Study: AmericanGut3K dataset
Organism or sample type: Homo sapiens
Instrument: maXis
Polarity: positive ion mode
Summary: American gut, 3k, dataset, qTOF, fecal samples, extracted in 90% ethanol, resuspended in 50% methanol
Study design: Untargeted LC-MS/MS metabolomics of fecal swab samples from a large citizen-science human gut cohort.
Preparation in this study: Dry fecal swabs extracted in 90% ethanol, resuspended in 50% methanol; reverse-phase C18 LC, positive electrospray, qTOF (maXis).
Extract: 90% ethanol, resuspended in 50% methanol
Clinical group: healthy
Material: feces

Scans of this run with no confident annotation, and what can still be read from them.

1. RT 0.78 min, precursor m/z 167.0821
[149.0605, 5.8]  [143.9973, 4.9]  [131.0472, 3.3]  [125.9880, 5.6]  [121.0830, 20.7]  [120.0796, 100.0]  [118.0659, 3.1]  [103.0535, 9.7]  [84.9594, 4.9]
Small ions: 103.0535 C8H7+. Formula candidates: C8H11N2O2+ 0.34.

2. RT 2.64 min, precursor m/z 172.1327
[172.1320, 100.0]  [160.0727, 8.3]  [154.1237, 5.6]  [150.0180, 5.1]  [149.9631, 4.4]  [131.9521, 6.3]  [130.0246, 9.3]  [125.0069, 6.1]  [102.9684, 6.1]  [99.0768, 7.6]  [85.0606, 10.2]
Tentative composition C9H18NO2+.

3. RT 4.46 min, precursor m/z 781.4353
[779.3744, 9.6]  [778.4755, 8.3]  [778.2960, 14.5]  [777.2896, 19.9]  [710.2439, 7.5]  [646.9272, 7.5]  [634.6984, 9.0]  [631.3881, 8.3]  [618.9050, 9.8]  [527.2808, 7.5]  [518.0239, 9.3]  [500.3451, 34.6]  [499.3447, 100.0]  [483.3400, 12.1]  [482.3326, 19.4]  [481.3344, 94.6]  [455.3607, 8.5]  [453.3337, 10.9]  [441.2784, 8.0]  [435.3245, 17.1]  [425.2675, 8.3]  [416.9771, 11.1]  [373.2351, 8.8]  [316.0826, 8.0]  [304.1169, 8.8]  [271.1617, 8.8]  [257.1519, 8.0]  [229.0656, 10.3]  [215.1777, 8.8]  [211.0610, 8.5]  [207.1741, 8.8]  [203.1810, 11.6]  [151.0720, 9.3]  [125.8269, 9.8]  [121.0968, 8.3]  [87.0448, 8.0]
Tentative composition C41H65O14+.
Peak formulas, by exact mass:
  87.0448 C4H7O2+
  207.1741 C14H23O+
  211.0610 C10H11O5+
  215.1777 C16H23+
  229.0656 C17H9O+
  257.1519 C17H21O2+
  373.2351 C23H33O4+
  425.2675 C27H37O4+
  435.3245 C30H43O2+
  453.3337 C30H45O3+
  481.3344 C24H49O9+
  499.3447 C24H51O10+
  527.2808 C27H43O10+
  631.3881 C29H59O14+

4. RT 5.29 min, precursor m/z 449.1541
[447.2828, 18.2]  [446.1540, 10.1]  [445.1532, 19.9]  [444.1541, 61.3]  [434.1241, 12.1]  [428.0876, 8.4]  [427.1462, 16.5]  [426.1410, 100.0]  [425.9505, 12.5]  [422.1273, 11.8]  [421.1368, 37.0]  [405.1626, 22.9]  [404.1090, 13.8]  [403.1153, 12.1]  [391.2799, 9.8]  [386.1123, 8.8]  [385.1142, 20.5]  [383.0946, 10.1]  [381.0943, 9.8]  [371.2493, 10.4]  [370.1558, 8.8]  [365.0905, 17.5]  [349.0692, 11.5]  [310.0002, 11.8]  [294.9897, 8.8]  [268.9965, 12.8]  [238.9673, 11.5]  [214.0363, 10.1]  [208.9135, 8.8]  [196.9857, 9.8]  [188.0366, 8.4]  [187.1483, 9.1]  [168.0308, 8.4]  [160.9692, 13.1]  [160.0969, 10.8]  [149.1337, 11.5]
Mass differences fit CO2 to 405.1626. Small ions: 160.0969 C7H14NO3+.

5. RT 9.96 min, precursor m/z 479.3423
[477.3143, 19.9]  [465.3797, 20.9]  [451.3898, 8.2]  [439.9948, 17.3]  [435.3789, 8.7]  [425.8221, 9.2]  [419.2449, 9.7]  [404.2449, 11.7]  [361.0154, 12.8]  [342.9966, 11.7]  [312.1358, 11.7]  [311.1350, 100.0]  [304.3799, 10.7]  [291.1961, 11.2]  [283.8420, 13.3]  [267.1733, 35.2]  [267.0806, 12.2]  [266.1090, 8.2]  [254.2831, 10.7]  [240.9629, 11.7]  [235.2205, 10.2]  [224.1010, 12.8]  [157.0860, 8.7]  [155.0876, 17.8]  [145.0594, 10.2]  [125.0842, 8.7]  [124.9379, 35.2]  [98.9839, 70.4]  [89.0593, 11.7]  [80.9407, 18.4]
Small ions: 157.0860 C8H13O3+, 89.0593 C4H9O2+.
